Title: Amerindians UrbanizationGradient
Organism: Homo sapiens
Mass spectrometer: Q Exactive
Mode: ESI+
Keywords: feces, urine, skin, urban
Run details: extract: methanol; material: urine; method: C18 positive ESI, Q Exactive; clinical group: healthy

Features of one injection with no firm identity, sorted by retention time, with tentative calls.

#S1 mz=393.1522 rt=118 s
mz=199.0968 | intensity=43 | assignment=C10H15O4+; mz=204.0882 | intensity=81 | assignment=C9H10N5O+; mz=216.0884 | intensity=999 | assignment=C10H10N5O+; mz=217.0920 | intensity=43; mz=230.1039 | intensity=82; mz=240.0882 | intensity=324; mz=246.0987 | intensity=70; mz=268.0828 | intensity=54; mz=272.1141 | intensity=47; mz=300.1088 | intensity=790 | assignment=C14H14N5O3+; mz=301.1115 | intensity=50; mz=361.1262 | intensity=62 | assignment=C15H17N6O5+; mz=375.1417 | intensity=52 | assignment=C16H19N6O5+; mz=393.1532 | intensity=262 | assignment=precursor
What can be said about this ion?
Tentatively COC(=O)NC(C(=O)OC)C(O)Cc1c(C)nc2n(C)c3nc[nH]c3c(=O)n12 (C16H20N6O6, [M+H]+).
Structure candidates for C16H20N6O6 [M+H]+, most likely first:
- COC(=O)NC(C(=O)OC)C(O)Cc1c(C)nc2n(C)c3nc[nH]c3c(=O)n12 (67%)
- COC(=O)NC(CC(O)c1c(C)nc2n(C)c3nc[nH]c3c(=O)n12)C(=O)OC (in silico) (3%)
- something else (30%)

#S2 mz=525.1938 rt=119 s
mz=70.0656 | intensity=60 | assignment=C4H8N+; mz=116.0707 | intensity=71 | assignment=C5H10NO2+; mz=120.0115 | intensity=97; mz=130.0500 | intensity=67 | assignment=C5H8NO3+; mz=204.0882 | intensity=81 | assignment=C9H10N5O+; mz=216.0884 | intensity=965 | assignment=C10H10N5O+; mz=230.1038 | intensity=90; mz=240.0882 | intensity=244; mz=263.1387 | intensity=73 | assignment=C14H19N2O3+; mz=268.0827 | intensity=71; mz=300.1088 | intensity=999; mz=361.1258 | intensity=182; mz=375.1416 | intensity=114; mz=393.1521 | intensity=679 | assignment=C16H21N6O6+
What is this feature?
Tentatively COC(=O)NC(C(=O)OC)C(O)Cc1c(C)nc2n(C)c3c(ncn3C3OC(CO)C(O)C3O)c(=O)n12 (C21H28N6O10, [M+H]+).
Structure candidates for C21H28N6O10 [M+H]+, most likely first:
- COC(=O)NC(C(=O)OC)C(O)Cc1c(C)nc2n(C)c3c(ncn3C3OC(CO)C(O)C3O)c(=O)n12 (58%)
- something else (42%)

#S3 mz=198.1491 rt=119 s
mz=56.0501 | intensity=821 | assignment=C3H6N+; mz=81.0702 | intensity=440 | assignment=C6H9+; mz=91.0543 | intensity=435 | assignment=C7H7+; mz=93.0700 | intensity=662 | assignment=C7H9+; mz=95.0493 | intensity=429 | assignment=C6H7O+; mz=95.0856 | intensity=426 | assignment=C7H11+; mz=105.0700 | intensity=596 | assignment=C8H9+; mz=135.0806 | intensity=782 | assignment=C9H11O+; mz=137.0599 | intensity=526; mz=140.0469 | intensity=983; mz=151.0756 | intensity=999; mz=152.1070 | intensity=577 | assignment=C9H14NO+; mz=180.1385 | intensity=710 | assignment=C11H18NO+; mz=198.1489 | intensity=960 | assignment=precursor
Which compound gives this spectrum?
Ion formula C11H20NO2+; adduct and structure open.

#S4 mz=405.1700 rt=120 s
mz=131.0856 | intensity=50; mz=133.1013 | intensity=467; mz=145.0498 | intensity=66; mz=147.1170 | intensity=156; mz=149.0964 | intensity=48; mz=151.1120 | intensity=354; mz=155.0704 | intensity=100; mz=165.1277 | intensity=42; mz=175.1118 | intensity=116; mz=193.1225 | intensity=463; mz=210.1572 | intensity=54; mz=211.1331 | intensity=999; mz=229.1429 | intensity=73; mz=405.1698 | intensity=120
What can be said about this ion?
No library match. Tentative formulas, best first: C25H25O5+, score 0.83. Assuming C25H25O5+: main product ions: 193.1225 C12H17O2+, 175.1118 C12H15O+, 165.1277 C11H17O+, 155.0704 C8H11O3+, 151.1120 C10H15O+, 149.0964 C10H13O+, 147.1170 C11H15+, 145.0498 C6H9O4+, 133.1013 C10H13+, 131.0856 C10H11+.

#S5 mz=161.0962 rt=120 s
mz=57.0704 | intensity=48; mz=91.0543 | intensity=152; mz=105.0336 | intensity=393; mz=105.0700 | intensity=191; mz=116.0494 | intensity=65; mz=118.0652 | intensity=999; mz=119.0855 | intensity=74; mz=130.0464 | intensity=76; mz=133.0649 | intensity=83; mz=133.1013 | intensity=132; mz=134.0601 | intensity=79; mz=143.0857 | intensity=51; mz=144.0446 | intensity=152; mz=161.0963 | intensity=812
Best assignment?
Ion formula C11H13O+; adduct and structure open.

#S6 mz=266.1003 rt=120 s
mz=84.0446 | intensity=253 | assignment=C4H6NO+; mz=91.0543 | intensity=273 | assignment=C7H7+; mz=102.0551 | intensity=130 | assignment=C4H8NO2+; mz=129.0659 | intensity=69; mz=130.0500 | intensity=999 | assignment=C5H8NO3+; mz=131.0536 | intensity=59; mz=136.0758 | intensity=77 | assignment=C8H10NO+; mz=147.0766 | intensity=60; mz=148.0606 | intensity=199 | assignment=C5H10NO4+
Best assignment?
C13H16NO5+; most likely C13H15NO5 as [M+H]+. No structure assigned.

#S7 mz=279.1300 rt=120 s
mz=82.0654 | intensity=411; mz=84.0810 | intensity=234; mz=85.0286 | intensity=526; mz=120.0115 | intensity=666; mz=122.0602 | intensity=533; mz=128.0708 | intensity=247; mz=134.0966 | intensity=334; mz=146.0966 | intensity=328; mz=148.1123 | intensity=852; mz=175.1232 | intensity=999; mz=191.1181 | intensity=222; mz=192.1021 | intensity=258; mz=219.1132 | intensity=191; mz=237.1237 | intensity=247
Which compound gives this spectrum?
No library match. No formula scored well. Small ions: 148.1123 C10H14N+, 134.0966 C9H12N+, 85.0286 C4H5O2+, 84.0810 C5H10N+, 82.0654 C5H8N+. Often a marker: 84.0810 (lysine or pipecolate immonium); isomers are possible.

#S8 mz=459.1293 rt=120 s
mz=182.0497 | intensity=610 | assignment=C6H8N5S+; mz=208.0291 | intensity=999 | assignment=C7H6N5OS+; mz=214.1439 | intensity=74 | assignment=C11H20NO3+; mz=327.0870 | intensity=556 | assignment=C11H15N6O4S+ (*n1cnc2c(NC(=O)NC(C(=O)O)C(C)O)nc(SC)nc21)
Best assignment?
[M+H]+ of C16H22N6O8S, probably CSc1nc(NC(=O)NC(C(=O)O)C(C)O)c2ncn(C3OC(CO)C(O)C3O)c2n1.
Structure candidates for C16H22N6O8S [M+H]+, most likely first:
- CSc1nc(NC(=O)NC(C(=O)O)C(C)O)c2ncn(C3OC(CO)C(O)C3O)c2n1 (74%)
- something else (26%)

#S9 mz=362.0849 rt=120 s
mz=60.0813 | intensity=89 | assignment=C3H10N+; mz=85.0286 | intensity=423 | assignment=C4H5O2+; mz=119.0857 | intensity=93 | assignment=C9H11+; mz=137.0963 | intensity=112 | assignment=C9H13O+; mz=145.0499 | intensity=41 | assignment=C6H9O4+; mz=165.0913 | intensity=104 | assignment=C10H13O2+; mz=186.0528 | intensity=999 | assignment=C9H9NNaO2+; mz=187.0563 | intensity=43; mz=199.0214 | intensity=57 | assignment=C6H8NaO6+
Which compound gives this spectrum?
C15H17NNaO8+; most likely C15H17NO8 as [M+Na]+. No structure assigned.

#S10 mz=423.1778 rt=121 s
mz=86.0603 | intensity=352 | assignment=C4H8NO+; mz=115.0868 | intensity=247 | assignment=C5H11N2O+; mz=120.0810 | intensity=93 | assignment=C8H10N+; mz=133.1013 | intensity=117 | assignment=C10H13+; mz=145.0497 | intensity=420 | assignment=C6H9O4+; mz=147.1170 | intensity=101 | assignment=C11H15+; mz=175.1120 | intensity=143 | assignment=C12H15O+; mz=193.1226 | intensity=276 | assignment=C12H17O2+; mz=198.0762 | intensity=111 | assignment=C9H12NO4+; mz=205.0532 | intensity=211 | assignment=C8H13O4S+; mz=211.1332 | intensity=126 | assignment=C12H19O3+; mz=257.0957 | intensity=121 | assignment=C11H17N2O3S+; mz=293.1165 | intensity=999 | assignment=C11H21N2O5S+; mz=405.1696 | intensity=335 | assignment=C17H29N2O7S+
Identity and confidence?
Tentatively CC(C)(CO)C(O)C(=O)NCCC(=O)NCCSC(=O)CC(O)CCC(=O)O (C17H30N2O8S, [M+H]+).
Structure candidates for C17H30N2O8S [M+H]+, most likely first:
- CC(C)(CO)C(O)C(=O)NCCC(=O)NCCSC(=O)CC(O)CCC(=O)O (65%)
- something else (35%)

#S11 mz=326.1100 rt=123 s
mz=84.0810 | intensity=512 | assignment=C5H10N+; mz=85.0286 | intensity=537 | assignment=C4H5O2+; mz=119.0857 | intensity=176 | assignment=C9H11+; mz=123.0529 | intensity=145 | assignment=C4H8N2NaO+; mz=127.1231 | intensity=320; mz=151.0481 | intensity=100 | assignment=C5H8N2NaO2+; mz=152.0320 | intensity=126 | assignment=C5H7NNaO3+; mz=165.0912 | intensity=157 | assignment=C10H13O2+; mz=169.0587 | intensity=100 | assignment=C5H10N2NaO3+; mz=182.0497 | intensity=206; mz=191.0817 | intensity=143 | assignment=C10H11N2O2+; mz=208.0290 | intensity=267; mz=309.0843 | intensity=219 | assignment=C15H14N2NaO4+; mz=326.1111 | intensity=999 | assignment=precursor
Identity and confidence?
Tentatively indol-3-ylacetylglutamine, NC(=O)CCC(NC(=O)Cc1c[nH]c2ccccc12)C(=O)O or a related isomer (C15H17N3O4, [M+Na]+).
Structure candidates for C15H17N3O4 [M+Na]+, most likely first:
- indol-3-ylacetylglutamine, NC(=O)CCC(NC(=O)Cc1c[nH]c2ccccc12)C(=O)O (41%)
- something else (59%)

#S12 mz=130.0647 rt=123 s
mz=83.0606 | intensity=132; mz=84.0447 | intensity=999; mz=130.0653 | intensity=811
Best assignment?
Tentative composition C9H8N+. Possibly formed in the source. Much of the strong signal is not assigned to this ion.

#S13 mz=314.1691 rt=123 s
mz=72.0811 | intensity=57 | assignment=C4H10N+; mz=85.0286 | intensity=123 | assignment=C4H5O2+; mz=107.0856 | intensity=46 | assignment=C8H11+; mz=125.0963 | intensity=50 | assignment=C8H13O+; mz=130.0501 | intensity=47 | assignment=C5H8NO3+; mz=141.1023 | intensity=999 | assignment=C7H13N2O+; mz=153.0912 | intensity=81 | assignment=C9H13O2+; mz=169.0974 | intensity=727 | assignment=C8H13N2O2+; mz=193.0353 | intensity=60; mz=197.0923 | intensity=161 | assignment=C9H13N2O3+; mz=209.0270 | intensity=119; mz=268.1657 | intensity=160 | assignment=C13H22N3O3+
Best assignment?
C14H24N3O5+; most likely C14H23N3O5 as [M+H]+. No structure assigned.

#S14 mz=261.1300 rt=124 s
mz=69.0703 | intensity=280 | assignment=C5H9+; mz=85.0286 | intensity=337 | assignment=C4H5O2+; mz=119.0856 | intensity=375 | assignment=C9H11+; mz=125.0598 | intensity=680 | assignment=C7H9O2+; mz=143.0704 | intensity=393 | assignment=C7H11O3+; mz=147.0804 | intensity=243; mz=161.0961 | intensity=547; mz=165.0912 | intensity=412 | assignment=C10H13O2+; mz=179.1068 | intensity=333; mz=183.1017 | intensity=338 | assignment=C10H15O3+; mz=189.0911 | intensity=597; mz=207.1018 | intensity=600; mz=225.1124 | intensity=999; mz=243.1230 | intensity=353
Identity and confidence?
Tentative composition C10H22NaO6+. This ion alone may not settle the call.

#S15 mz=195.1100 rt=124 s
mz=93.0700 | intensity=174 | assignment=C7H9+; mz=105.0336 | intensity=653 | assignment=C7H5O+; mz=106.0369 | intensity=115; mz=121.0285 | intensity=551 | assignment=C7H5O2+; mz=123.0917 | intensity=219 | assignment=C7H11N2+; mz=133.1012 | intensity=112; mz=134.1046 | intensity=183; mz=135.0806 | intensity=129 | assignment=C9H11O+; mz=135.1169 | intensity=341; mz=149.1074 | intensity=999 | assignment=C9H13N2+; mz=177.0548 | intensity=303; mz=177.1029 | intensity=505 | assignment=C10H13N2O+; mz=177.1263 | intensity=110; mz=195.1133 | intensity=757 | assignment=precursor
Which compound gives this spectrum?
C10H15N2O2+; most likely C10H14N2O2 as [M+H]+. No structure assigned.

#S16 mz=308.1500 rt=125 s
mz=67.0546 | intensity=123 | assignment=C5H7+; mz=71.0495 | intensity=532 | assignment=C4H7O+; mz=81.0701 | intensity=120 | assignment=C6H9+; mz=85.0650 | intensity=649 | assignment=C5H9O+; mz=91.0543 | intensity=131 | assignment=C7H7+; mz=107.0856 | intensity=136 | assignment=C8H11+; mz=109.1013 | intensity=254 | assignment=C8H13+; mz=130.0500 | intensity=129 | assignment=C5H8NO3+; mz=133.1012 | intensity=619 | assignment=C10H13+; mz=151.1119 | intensity=571 | assignment=C10H15O+; mz=169.1224 | intensity=999 | assignment=C10H17O2+; mz=173.0632 | intensity=223; mz=291.1256 | intensity=261; mz=308.1513 | intensity=215 | assignment=precursor
Best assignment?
Tentative composition C16H22NO5+. This scan alone may not settle the call.

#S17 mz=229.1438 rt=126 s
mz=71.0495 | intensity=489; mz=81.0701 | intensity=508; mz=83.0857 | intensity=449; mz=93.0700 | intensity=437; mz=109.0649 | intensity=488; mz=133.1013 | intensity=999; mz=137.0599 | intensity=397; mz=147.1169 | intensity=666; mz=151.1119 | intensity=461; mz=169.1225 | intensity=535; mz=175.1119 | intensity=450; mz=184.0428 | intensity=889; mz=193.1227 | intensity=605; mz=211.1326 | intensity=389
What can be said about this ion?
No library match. No formula scored well. Losses from the precursor: 2 H2O to 193.1227, 3 H2O to 175.1119, C2H4O2 to 169.1225, C6H10O4 to 83.0857. Small ions: 93.0700 C7H9+, 83.0857 C6H11+, 81.0701 C6H9+, 71.0495 C4H7O+.

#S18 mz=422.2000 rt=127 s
mz=85.0286 | intensity=167 | assignment=C4H5O2+; mz=105.0700 | intensity=96 | assignment=C8H9+; mz=119.0856 | intensity=79 | assignment=C9H11+; mz=131.0857 | intensity=130 | assignment=C10H11+; mz=133.1013 | intensity=416 | assignment=C10H13+; mz=135.0806 | intensity=79 | assignment=C9H11O+; mz=137.0598 | intensity=81 | assignment=C8H9O2+; mz=147.1170 | intensity=332 | assignment=C11H15+; mz=151.1120 | intensity=107 | assignment=C10H15O+; mz=165.1277 | intensity=67 | assignment=C11H17O+; mz=175.1120 | intensity=501 | assignment=C12H15O+; mz=193.1226 | intensity=999 | assignment=C12H17O2+; mz=211.1331 | intensity=632 | assignment=C12H19O3+; mz=229.1437 | intensity=131 | assignment=C12H21O4+
Annotation?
Tentative composition C18H32NO10+.

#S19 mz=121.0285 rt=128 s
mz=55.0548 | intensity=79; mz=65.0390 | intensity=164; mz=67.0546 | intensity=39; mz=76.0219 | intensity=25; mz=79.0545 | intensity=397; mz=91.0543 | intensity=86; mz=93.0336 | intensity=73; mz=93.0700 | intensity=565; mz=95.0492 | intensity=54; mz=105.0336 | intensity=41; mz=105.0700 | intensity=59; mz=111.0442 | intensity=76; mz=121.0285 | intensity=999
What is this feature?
Ion formula C7H5O2+; adduct and structure open.

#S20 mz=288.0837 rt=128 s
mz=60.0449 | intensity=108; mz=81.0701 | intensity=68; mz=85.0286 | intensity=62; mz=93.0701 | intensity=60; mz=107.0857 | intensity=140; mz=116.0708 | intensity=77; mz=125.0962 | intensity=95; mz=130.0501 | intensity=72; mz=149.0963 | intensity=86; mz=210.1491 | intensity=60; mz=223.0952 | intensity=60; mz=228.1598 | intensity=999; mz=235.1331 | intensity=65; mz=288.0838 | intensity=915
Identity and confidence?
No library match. No formula scored well. Small ions: 130.0501 C5H8NO3+, 116.0708 C5H10NO2+, 107.0857 C8H11+, 93.0701 C7H9+, 85.0286 C4H5O2+, 81.0701 C6H9+, 60.0449 C2H6NO+.

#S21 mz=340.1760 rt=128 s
mz=60.0813 | intensity=123 | assignment=C3H10N+; mz=85.0286 | intensity=999 | assignment=C4H5O2+; mz=105.0700 | intensity=160 | assignment=C8H9+; mz=133.0649 | intensity=353 | assignment=C9H9O+; mz=141.0184 | intensity=44 | assignment=C6H5O4+; mz=144.1021 | intensity=47 | assignment=C7H14NO2+; mz=151.0756 | intensity=83 | assignment=C9H11O2+; mz=161.0600 | intensity=138 | assignment=C10H9O2+; mz=164.0708 | intensity=389 | assignment=C9H10NO2+; mz=179.0704 | intensity=78 | assignment=C10H11O3+; mz=197.0809 | intensity=48 | assignment=C10H13O4+; mz=235.0967 | intensity=45 | assignment=C13H15O4+; mz=281.1017 | intensity=134 | assignment=C14H17O6+; mz=340.1761 | intensity=500 | assignment=precursor
Identity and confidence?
A weak lead: CAR 10:4;O2, C17H25NO6, [M+H]+.

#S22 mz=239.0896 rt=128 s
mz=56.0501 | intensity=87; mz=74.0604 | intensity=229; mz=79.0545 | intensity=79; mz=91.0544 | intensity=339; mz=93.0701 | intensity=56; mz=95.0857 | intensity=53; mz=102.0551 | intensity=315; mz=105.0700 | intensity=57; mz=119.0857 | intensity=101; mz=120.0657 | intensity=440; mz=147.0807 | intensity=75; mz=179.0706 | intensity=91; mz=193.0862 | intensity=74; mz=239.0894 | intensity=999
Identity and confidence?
Tentative composition C10H16NaO5+. This ion alone may not settle the call.

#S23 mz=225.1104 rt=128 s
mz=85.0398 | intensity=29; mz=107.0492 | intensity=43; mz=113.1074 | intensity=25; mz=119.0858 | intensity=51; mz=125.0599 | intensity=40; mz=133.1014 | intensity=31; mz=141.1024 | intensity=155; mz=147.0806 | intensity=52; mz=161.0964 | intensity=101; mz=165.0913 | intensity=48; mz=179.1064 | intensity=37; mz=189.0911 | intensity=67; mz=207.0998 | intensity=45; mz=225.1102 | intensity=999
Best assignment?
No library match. No formula scored well. Losses from the precursor: H2O to 207.0998. Small ions: 133.1014 C10H13+, 119.0858 C9H11+, 113.1074 C6H13N2+.

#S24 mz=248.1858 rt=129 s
mz=60.0449 | intensity=938 | assignment=C2H6NO+; mz=81.0701 | intensity=210 | assignment=C6H9+; mz=84.0446 | intensity=529 | assignment=C4H6NO+; mz=91.0543 | intensity=482 | assignment=C7H7+; mz=93.0700 | intensity=160 | assignment=C7H9+; mz=102.0551 | intensity=294 | assignment=C4H8NO2+; mz=129.0656 | intensity=197; mz=130.0500 | intensity=412 | assignment=C5H8NO3+; mz=136.0758 | intensity=221 | assignment=C8H10NO+; mz=182.1542 | intensity=171 | assignment=C11H20NO+; mz=194.1541 | intensity=455 | assignment=C12H20NO+; mz=212.1647 | intensity=397 | assignment=C12H22NO2+; mz=230.1753 | intensity=711 | assignment=C12H24NO3+; mz=248.1857 | intensity=999 | assignment=precursor
Which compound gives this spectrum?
A weak lead: SPB 12:1;O4, C12H25NO4, [M+H]+.

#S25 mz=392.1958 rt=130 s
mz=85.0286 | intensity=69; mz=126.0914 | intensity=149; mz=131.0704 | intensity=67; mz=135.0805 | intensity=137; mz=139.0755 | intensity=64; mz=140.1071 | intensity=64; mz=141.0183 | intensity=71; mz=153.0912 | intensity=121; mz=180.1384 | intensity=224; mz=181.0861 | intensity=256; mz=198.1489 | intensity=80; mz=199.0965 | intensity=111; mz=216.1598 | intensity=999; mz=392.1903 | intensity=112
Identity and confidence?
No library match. Tentative formulas, best first: C23H26N3O3+, score 0.20. Small ions: 85.0286 C4H5O2+.

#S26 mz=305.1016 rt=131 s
mz=85.0286 | intensity=88 | assignment=C4H5O2+; mz=111.0442 | intensity=46 | assignment=C6H7O2+; mz=130.0503 | intensity=64; mz=130.0652 | intensity=164; mz=137.0598 | intensity=549 | assignment=C8H9O2+; mz=139.0391 | intensity=999 | assignment=C7H7O3+; mz=147.0442 | intensity=201 | assignment=C9H7O2+; mz=179.0703 | intensity=67 | assignment=C10H11O3+; mz=187.1118 | intensity=45 | assignment=C13H15O+; mz=205.1226 | intensity=59 | assignment=C13H17O2+; mz=221.0811 | intensity=51 | assignment=C12H13O4+; mz=233.1174 | intensity=103 | assignment=C14H17O3+; mz=251.1278 | intensity=70; mz=269.1381 | intensity=46
Which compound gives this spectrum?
Tentatively Symplocosidin, COc1cc(C2Oc3cc(O)cc(O)c3CC2O)ccc1O or a related isomer (C16H16O6, [M+H]+).
Structure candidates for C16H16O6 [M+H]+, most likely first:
- Symplocosidin, COc1cc(C2Oc3cc(O)cc(O)c3CC2O)ccc1O (41%)
- 4'-O-Methylcatechin, COc1ccc(C2Oc3cc(O)cc(O)c3CC2O)cc1O (10%)
- Meciadanol, COC1Cc2c(O)cc(O)cc2OC1c1ccc(O)c(O)c1 (4%)
- something else (45%)

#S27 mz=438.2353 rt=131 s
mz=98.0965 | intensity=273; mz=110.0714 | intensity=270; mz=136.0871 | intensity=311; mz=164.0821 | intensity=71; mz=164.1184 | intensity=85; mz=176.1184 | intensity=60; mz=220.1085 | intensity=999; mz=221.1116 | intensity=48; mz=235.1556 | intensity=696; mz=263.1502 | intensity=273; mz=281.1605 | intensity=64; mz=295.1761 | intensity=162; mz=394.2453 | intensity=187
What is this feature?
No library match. Tentative formulas, best first: C20H32N5O6+, score 0.16. Losses from the precursor: CO2 to 394.2453, C8H13NO5 to 235.1556. Small ions: 136.0871 C7H10N3+, 110.0714 C5H8N3+, 98.0965 C6H12N+. Often a marker: 110.0714 (histidine immonium); isomers are possible.

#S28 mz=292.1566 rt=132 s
mz=76.0760 | intensity=151 | assignment=C3H10NO+; mz=81.0701 | intensity=188 | assignment=C6H9+; mz=85.0286 | intensity=141 | assignment=C4H5O2+; mz=86.0602 | intensity=177 | assignment=C4H8NO+; mz=87.0265 | intensity=143 | assignment=C4H7S+; mz=88.0395 | intensity=243 | assignment=C3H6NO2+; mz=89.0421 | intensity=303 | assignment=C4H9S+; mz=93.0700 | intensity=152 | assignment=C7H9+; mz=116.0707 | intensity=215 | assignment=C5H10NO2+; mz=120.0479 | intensity=260 | assignment=C4H10NOS+; mz=137.0598 | intensity=324 | assignment=C8H9O2+; mz=146.0813 | intensity=999 | assignment=C6H12NO3+; mz=230.1576 | intensity=211 | assignment=C12H24NOS+; mz=292.1572 | intensity=595 | assignment=precursor
Best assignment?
Tentative composition C13H26NO4S+.

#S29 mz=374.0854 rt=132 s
mz=85.0286 | intensity=103 | assignment=C4H5O2+; mz=114.0663 | intensity=64; mz=197.1159 | intensity=160; mz=198.0527 | intensity=999 | assignment=C10H9NNaO2+; mz=199.0216 | intensity=57 | assignment=C6H8NaO6+; mz=199.0561 | intensity=43; mz=374.0851 | intensity=55 | assignment=precursor
Identity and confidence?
C16H17NNaO8+; most likely C16H17NO8 as [M+Na]+. No structure assigned. This ion alone may not settle the call.
